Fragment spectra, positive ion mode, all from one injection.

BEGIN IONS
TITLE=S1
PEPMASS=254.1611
70.0657 2
98.0600 6 C5H8NO+
122.0964 2
125.0707 18 C6H9N2O+
126.0735 1
154.0737 2
167.1179 24 C9H15N2O+ (loss of C2H5N3O)
168.1207 2
194.1292 5 C10H16N3O+ (loss of CH4N2O)
195.1126 100 C10H15N2O2+ (loss of CH5N3)
196.1160 9
237.1342 1
254.1609 11 C11H20N5O2+ precursor
END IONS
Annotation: Tentatively Verpacamide A, NC(N)=NCCCC1NC(=O)C2CCCN2C1=O or a related isomer (C11H19N5O2, [M+H]+). (p = 0.68). RT = 22 s.
Structure candidates for C11H19N5O2 [M+H]+, most likely first: 0.68 Verpacamide A, NC(N)=NCCCC1NC(=O)C2CCCN2C1=O; 0.32 other

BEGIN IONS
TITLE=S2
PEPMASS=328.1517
86.0961 10 C5H12N+
104.1081 11 C5H14NO+
124.9994 27 C2H6O4P+
145.0857 15 C7H13O3+
184.0742 100 C5H15NO4P+
185.0774 4
195.1104 6
END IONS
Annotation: Likely formula C12H26NO7P ([M+H]+, ion C12H27NO7P+). (p = 0.86). RT = 39 s

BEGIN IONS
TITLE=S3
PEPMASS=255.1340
84.0818 9 C5H10N+
120.0813 7 C8H10N+
122.0599 7 C7H8NO+
125.0693 8
133.0874 11 C6H13O3+
143.0681 6
147.0988 7
148.1127 100 C10H14N+
149.1132 10
158.0992 8
167.1138 6
175.1255 27
176.1051 8
195.1137 31 C10H15N2O2+ (loss of C2H4O2)
END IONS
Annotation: Likely formula C12H18N2O4 ([M+H]+, ion C12H19N2O4+). (p = 0.87). RT = 45 s.
Structure candidates for C12H18N2O4 [M+H]+, most likely first: 0.30 pyrraline, NC(CCCCn1c(C=O)ccc1CO)C(=O)O; 0.70 other

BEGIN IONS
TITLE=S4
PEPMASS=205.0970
115.0547 17 C9H7+ (loss of C2H6N2O2)
117.0611 12
118.0649 91 C8H8N+ from *c1c[nH]c2ccccc12
119.0675 8
130.0646 19 C9H8N+ indolylmethyl (quinolinium)
132.0809 34 C9H10N+ from *Cc1c[nH]c2ccccc12
142.0651 23 C10H8N+ (loss of CH5NO2)
143.0721 54
144.0804 56 C10H10N+ (loss of CH3NO2)
146.0595 100 C9H8NO+ (loss of C2H5NO)
155.0636 6
159.0910 17 C10H11N2+ tryptophan immonium
170.0609 21 C11H8NO+ (loss of H2O + NH3)
188.0697 17 C11H10NO2+ (loss of NH3)
END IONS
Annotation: Likely Tryptophan, NC(Cc1c[nH]c2ccccc12)C(=O)O (C11H12N2O2, [M+H]+). Class: Indoles and derivatives. (p = 0.72). RT = 54 s.
Structure candidates for C11H12N2O2 [M+H]+, most likely first: 0.72 Tryptophan, NC(Cc1c[nH]c2ccccc12)C(=O)O; 0.28 other

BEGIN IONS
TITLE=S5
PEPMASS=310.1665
91.0562 2
119.0488 7 C8H7O+
147.0423 7
164.0459 3
175.0390 27
176.0415 3
179.0714 2
207.0650 24 C11H11O4+ from *C(=O)C=Cc1cc(OC)c(O)c(OC)c1
208.0657 2
235.0612 1
236.0685 4
251.0911 100 C13H15O5+ from *CCOC(=O)C=Cc1cc(OC)c(O)c(OC)c1
252.0959 15
253.1042 2
END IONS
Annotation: Sinapine, COc1cc(C=CC(=O)OCC[N+](C)(C)C)cc(OC)c1O; C16H24NO5, [M]+. No standard was run. A better scan would help confirm this. (p = 0.91). RT = 185 s.
Structure candidates for C16H24NO5 [M]+, most likely first: 0.91 Sinapine, COc1cc(C=CC(=O)OCC[N+](C)(C)C)cc(OC)c1O; 0.09 other

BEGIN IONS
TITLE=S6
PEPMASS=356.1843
86.0975 8 C5H12N+
104.1080 24 C5H14NO+
125.0003 12 C2H6O4P+
173.1182 12 C9H17O3+
184.0401 3
184.0739 100
185.0766 3
356.1847 7 C14H31NO7P+ precursor
END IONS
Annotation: Likely the lipid LPC 6:0 (C14H30NO7P, [M+H]+). (p = 0.75). RT = 203 s

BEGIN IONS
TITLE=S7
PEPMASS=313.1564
103.0555 14 C8H7+
120.0812 100 C8H10N+
121.0836 18
149.0605 13 C9H9O2+
166.0846 4
END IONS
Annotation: Tentatively Phe-Phe, NC(Cc1ccccc1)C(=O)NC(Cc1ccccc1)C(=O)O or a related isomer (C18H20N2O3, [M+H]+). Class: Carboxylic acids and derivatives. (p = 0.60). RT = 222 s.
Structure candidates for C18H20N2O3 [M+H]+, most likely first: 0.60 Phe-Phe, NC(Cc1ccccc1)C(=O)NC(Cc1ccccc1)C(=O)O; 0.40 other

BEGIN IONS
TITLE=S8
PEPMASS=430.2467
99.0454 6 C5H7O2+
102.0930 5 C5H12NO+
115.0405 9 C5H7O3+ from *C(=O)CCC(=O)OC
123.1178 21 C9H15+
124.1199 3
159.0660 38 C7H11O4+ from *CCOC(=O)CCC(=O)OC
160.0698 6
165.0925 4
216.1239 100 C10H18NO4+
217.1275 12
242.1423 8
430.2449 11 C21H36NO8+ precursor
END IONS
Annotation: Likely COC(=O)CCC(=O)OCCN1C(C)(C)CC(OC(=O)CCC(=O)OC)CC1(C)C (C21H35NO8, [M+H]+). Class: Carboxylic acids and derivatives. (p = 0.78). RT = 234 s.
Structure candidates for C21H35NO8 [M+H]+, most likely first: 0.78 COC(=O)CCC(=O)OCCN1C(C)(C)CC(OC(=O)CCC(=O)OC)CC1(C)C; 0.22 other

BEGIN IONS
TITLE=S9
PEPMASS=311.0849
92.0504 16 C6H6N+
108.0457 32 C6H6NO+
110.0614 4 C6H8NO+
127.0522 4 C5H7N2O2+
154.0630 13
155.0709 8 C8H11O3+
156.0129 38 C6H6NO2S+
156.0786 100
157.0809 6
173.0604 7
218.0258 9
230.0823 5
245.1064 12 C12H13N4O2+ (loss of H2O2S)
311.0844 20 C12H15N4O4S+ precursor
END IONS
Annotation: Tentatively Sulfadimethoxine, COc1cc(NS(=O)(=O)c2ccc(N)cc2)nc(OC)n1 (C12H14N4O4S, [M+H]+). A better scan would help confirm this. (p = 0.60). RT = 261 s.
Structure candidates for C12H14N4O4S [M+H]+, most likely first: 0.60 Sulfadimethoxine, COc1cc(NS(=O)(=O)c2ccc(N)cc2)nc(OC)n1; 0.07 sulphamoprine, COc1cc(OC)nc(NS(=O)(=O)c2ccc(N)cc2)n1; 0.04 Sulfadoxine, COc1ncnc(NS(=O)(=O)c2ccc(N)cc2)c1OC; 0.29 other

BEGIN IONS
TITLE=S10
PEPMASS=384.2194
86.0980 7 C5H12N+
104.1092 12
105.1115 4
125.0015 10 C2H6O4P+
166.0635 2
184.0759 100
185.0824 5 C9H13O4+
201.1512 13
202.1557 3
258.1173 3
366.2127 4
384.2148 10 C16H35NO7P+ precursor
END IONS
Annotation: A weak lead: LPC 8:0, C16H34NO7P, [M+H]+. (p = 0.60). RT = 268 s

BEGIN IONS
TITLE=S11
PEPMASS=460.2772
91.0561 2
105.0705 1
107.0880 10
111.0432 1
117.0724 3
119.0872 100 C9H11+
120.0903 11
129.0565 7 C6H9O3+
133.0686 7
135.0824 59 C9H11O+
136.0859 8
147.0666 5
281.1439 5
415.2196 5 C19H37NaO6P+ (loss of C2H7N)
END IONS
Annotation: Tentative composition C21H44NNaO6P+. Another ion of the same compound would help confirm this. (p = 0.72). RT = 377 s

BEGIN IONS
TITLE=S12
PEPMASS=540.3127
86.0923 5
104.1079 33 C5H14NO+
146.9839 22
184.0762 53 C12H10NO+
335.2595 11
336.2721 4
374.1965 6
481.1667 4
481.2390 100 C23H39NaO7P+ (loss of C3H9N)
482.2404 35
483.2422 8
524.3184 4
540.3206 20
END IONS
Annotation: Likely formula C26H48NO7P ([M+Na]+, ion C26H48NNaO7P+). Class: Glycerophospholipids. (p = 0.94). RT = 391 s

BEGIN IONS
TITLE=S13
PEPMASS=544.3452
86.0975 5 C5H12N+
104.1079 21 C5H14NO+
146.9845 21 C4H4O4P+
184.0764 3
339.2953 17
340.2964 6
485.2706 100 C23H43NaO7P+ (loss of C3H9N)
486.2781 30
487.2747 5
544.3464 19
END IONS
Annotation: A weak lead: LPC 18:1, C26H52NO7P, [M+Na]+. (p = 0.59). RT = 432 s

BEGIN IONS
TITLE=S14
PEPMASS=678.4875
89.0611 34 C4H9O2+
121.0659 17 C8H9O+
133.0872 90 C6H13O3+
147.0828 13
165.0932 21 C10H13O2+
177.1142 39 C8H17O4+
247.2091 85
248.2118 15
291.2361 100
292.2386 25
335.2636 18
661.4594 39 C35H65O11+ (loss of NH3)
662.4636 19
678.4872 52 C35H68NO11+ precursor
END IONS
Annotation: Likely formula C35H64O11 ([M+NH4]+, ion C35H68NO11+). A better scan would help confirm this. (p = 0.76). RT = 455 s.
Structure candidates for C35H64O11 [M+NH4]+, most likely first: 0.33 CCCCCCCCCc1ccc(OCCOCCOCCOCCOCCOCCOCCOCCOCCOCCO)cc1; 0.06 CCCCCCCCCc1ccccc1OCCOCCOCCOCCOCCOCCOCCOCCOCCOCCO; 0.61 other

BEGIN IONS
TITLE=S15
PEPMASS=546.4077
89.0607 31
121.0662 36 C8H9O+
133.0879 63
147.0821 18 C10H11O+
165.0927 31 C10H13O2+
177.1145 23
209.1201 19
247.2089 100 C17H27O+
248.2127 19
291.2360 75
292.2381 20
403.2380 26 C20H35O8+
529.3806 24 C29H53O8+ (loss of NH3)
530.3839 9
END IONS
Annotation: Tentative composition C29H56NO8+. A better scan would help confirm this. (p = 0.73). RT = 458 s

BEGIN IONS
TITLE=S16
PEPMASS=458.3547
89.0608 23
121.0663 100 C8H9O+
122.0685 13
133.0876 45
147.0803 25 C10H11O+
165.0928 69 C10H13O2+
177.1139 12
209.1194 23 C12H17O3+
247.2092 83
248.2104 12
291.2344 41
292.2410 11
315.1841 68 C16H27O6+
441.3297 15
END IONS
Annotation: Tentatively CCCCCCC(C)(C)c1ccc(OCCOCCOCCOCCOCCO)cc1 or a related isomer (C25H44O6, [M+NH4]+). (p = 0.52). RT = 460 s.
Structure candidates for C25H44O6 [M+NH4]+, most likely first: 0.43 CCCCCCC(C)(C)c1ccc(OCCOCCOCCOCCOCCO)cc1; 0.11 CCCCCCCCCc1ccc(OCCOCCOCCOCCOCCO)cc1; 0.04 CCCCCC(C)(CC)c1ccc(OCCOCCOCCOCCOCCO)cc1; 0.04 CCC(C)CCC(CC)c1ccc(OCCOCCOCCOCCOCCO)cc1; 0.38 other

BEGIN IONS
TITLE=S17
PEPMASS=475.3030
251.0490 100
252.0513 11
307.0486 5
307.1124 97 C16H20O4P+
308.0852 5
308.1184 13
363.1752 89 C20H28O4P+
364.1773 26
419.2384 10 C24H36O4P+ (loss of C4H8)
END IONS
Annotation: Tentative composition C28H44O4P+. A better scan would help confirm this. (p = 0.62). RT = 498 s.
Structure candidates for C28H43O4P [M+H]+, most likely first: 0.24 bis(2,4-ditert-butylphenyl) hydrogen phosphate, CC(C)(C)c1ccc(OP(=O)(O)Oc2ccc(C(C)(C)C)cc2C(C)(C)C)c(C(C)(C)C)c1; 0.04 bis(2,6-ditert-butylphenyl) hydrogen phosphate, CC(C)(C)c1cccc(C(C)(C)C)c1OP(=O)(O)Oc1c(C(C)(C)C)cccc1C(C)(C)C; 0.72 other

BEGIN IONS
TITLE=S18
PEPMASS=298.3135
88.0763 4 C4H10NO+
102.0925 10 C5H12NO+
256.2659 14 C16H34NO+ (loss of C3H6)
257.2711 5
298.3123 100 C19H40NO+ precursor
END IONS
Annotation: Likely formula C19H39NO ([M+H]+, ion C19H40NO+). A better scan would help confirm this. (p = 0.90). RT = 555 s

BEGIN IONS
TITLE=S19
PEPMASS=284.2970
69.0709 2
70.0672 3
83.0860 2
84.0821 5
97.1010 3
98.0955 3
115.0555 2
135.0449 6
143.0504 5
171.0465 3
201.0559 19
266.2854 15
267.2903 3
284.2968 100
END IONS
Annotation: Likely formula C18H37NO ([M+H]+, ion C18H38NO+). RT = 590 s

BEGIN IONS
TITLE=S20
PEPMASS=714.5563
233.2273 5 C17H29+
245.2266 5 C18H29+
250.2542 9 C17H32N+
262.2550 100 C18H32N+
263.2567 19
272.2638 5
280.2639 12 C18H34NO+
281.2682 5
516.4825 23 C34H62NO2+
517.4859 11
518.4979 5 C34H64NO2+
534.4915 15 C34H64NO3+
535.4936 5
696.5455 7 C40H74NO8+ (loss of H2O)
END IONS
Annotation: A weak lead: HexCer 34:2;O3, C40H75NO9, [M+H]+. (p = 0.53). RT = 599 s

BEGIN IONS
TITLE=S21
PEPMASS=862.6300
252.2700 10 C17H34N+
256.2669 3
264.2700 100 C18H34N+
265.2743 18
282.2809 15 C18H36NO+
283.2854 4
490.5049 3
502.5023 14 C34H64NO+
503.5052 7
520.5131 61 C34H66NO2+
521.5151 27
522.5187 5
844.6181 12 C46H86NO12+ (loss of H2O)
845.6224 8
END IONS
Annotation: A weak lead: Hex2Cer 34:1;O2, C46H87NO13, [M+H]+. (p = 0.62). RT = 605 s

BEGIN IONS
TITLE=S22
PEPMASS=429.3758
109.1008 4
123.1174 4 C9H15+
137.0965 5 C9H13O+
149.0973 12 C10H13O+
163.1143 9
164.0849 7
165.0924 100 C10H13O2+
166.0949 8
177.0921 15 C11H13O2+
187.1143 6 C13H15O+
191.1076 14 C12H15O2+
205.1242 15 C13H17O2+
219.1365 9 C14H19O2+
429.3767 13 C29H49O2+ precursor
END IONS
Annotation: Ion formula C29H49O2+; adduct and structure open. Class: Prenol lipids. A better scan would help confirm this. (p = 0.92). RT = 615 s.
Structure candidates for C29H48O2 [M+H]+, most likely first: 0.30 C=C(C)CCCC(C)CCCC(C)CCCC1(C)CCc2c(C)c(O)c(C)c(C)c2O1; 0.03 C=C(C)C(CCC(C)CCCC(C)C)CCC1(C)CCc2c(C)c(O)c(C)c(C)c2O1; 0.67 other

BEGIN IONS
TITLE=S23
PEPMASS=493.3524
127.1114 9 C8H15O+
155.1443 18 C10H19O+
271.1920 14 C15H27O4+
272.1963 3
293.1759 6 C15H26NaO4+
299.2241 31 C17H31O4+
300.2253 8
321.2069 9 C17H30NaO4+
327.2552 8
349.2388 4 C19H34NaO4+
383.3169 30
384.3211 10
405.2979 8
493.3529 100 C27H50NaO6+ precursor
END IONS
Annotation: Tentative composition C27H50NaO6+. RT = 622 s

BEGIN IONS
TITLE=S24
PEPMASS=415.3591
135.0794 5 C9H11O+
137.0590 5 C8H9O2+
150.0673 5
151.0756 100 C9H11O2+
152.0805 7
153.0560 17
161.0578 4
163.1117 4 C11H15O+
173.0957 4 C12H13O+
177.0905 14 C11H13O2+
191.1085 20 C12H15O2+
205.1231 12 C13H17O2+
END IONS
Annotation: Tentative composition C28H47O2+. (p = 0.87). RT = 624 s.
Structure candidates for C28H46O2 [M+H]+, most likely first: 0.28 CC(C)=CCCC(C)CCCC(C)CCCC1(C)CCc2cc(O)c(C)c(C)c2O1; 0.13 CC(C)=CCCC(C)CCCC(C)CCCC1(C)CCc2c(C)c(O)cc(C)c2O1; 0.59 other

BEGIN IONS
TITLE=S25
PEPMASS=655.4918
319.2268 8
337.2758 5
375.2567 3 C23H35O4+
655.4929 100 C39H68NaO6+ precursor
END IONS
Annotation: Likely formula C39H68O6 ([M+Na]+, ion C39H68NaO6+). A better scan would help confirm this. (p = 0.79). RT = 626 s

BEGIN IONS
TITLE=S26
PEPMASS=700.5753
184.0753 3
252.2693 11 C17H34N+
264.2701 100 C18H34N+
265.2733 21
282.2800 12 C18H36NO+
283.2845 3
490.4994 3
502.5000 7 C34H64NO+
503.5055 3
504.5172 3
520.5123 16 C34H66NO2+
521.5155 7
682.5652 9 C40H76NO7+ (loss of H2O)
683.5676 4
END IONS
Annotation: A weak lead: HexCer 34:1;O2, C40H77NO8, [M+H]+. (p = 0.62). RT = 627 s

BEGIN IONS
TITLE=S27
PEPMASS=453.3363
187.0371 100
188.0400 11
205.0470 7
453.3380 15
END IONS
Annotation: Tentative composition C28H46NaO3+. Another ion of the same compound would help confirm this. (p = 0.70). RT = 640 s

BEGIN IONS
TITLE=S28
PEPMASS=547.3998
243.1598 14
265.1405 9 C13H22NaO4+
265.2536 2
266.1513 2
409.3306 8
431.3131 5 C25H44NaO4+
432.3186 3
437.3645 14
438.3722 8
439.3654 2
459.3510 8 C29H47O4+ (loss of C2H9NaO2)
460.3524 3
494.0062 3
547.3994 100 C31H56NaO6+ precursor
END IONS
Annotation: Tentative composition C31H56NaO6+. RT = 653 s

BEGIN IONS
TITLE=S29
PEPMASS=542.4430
99.0804 10 C6H11O+
127.1146 8
235.0090 14
243.1608 100 C13H23O4+
251.0043 15
297.2071 13 C17H29O4+
355.2826 10 C21H39O4+
381.3025 10 C23H41O4+
409.3324 47 C25H45O4+
410.3406 9 C28H44NO+
437.3669 66
438.3708 9
481.2794 16
499.2923 11
END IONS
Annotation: Ion formula C31H60NO6+; adduct and structure open. A better scan would help confirm this. (p = 0.92). RT = 653 s

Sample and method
Source given for the study: food metagenome
Mass spectrometer: maXis
Food category: food_source_complex
Material: Infant_formula_NFS
Method: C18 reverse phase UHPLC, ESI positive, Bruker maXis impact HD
Extract: ethanol-water (9:1)
Setting: liquid
Title: GFOP - Food - Beverage - Data set 1
Repository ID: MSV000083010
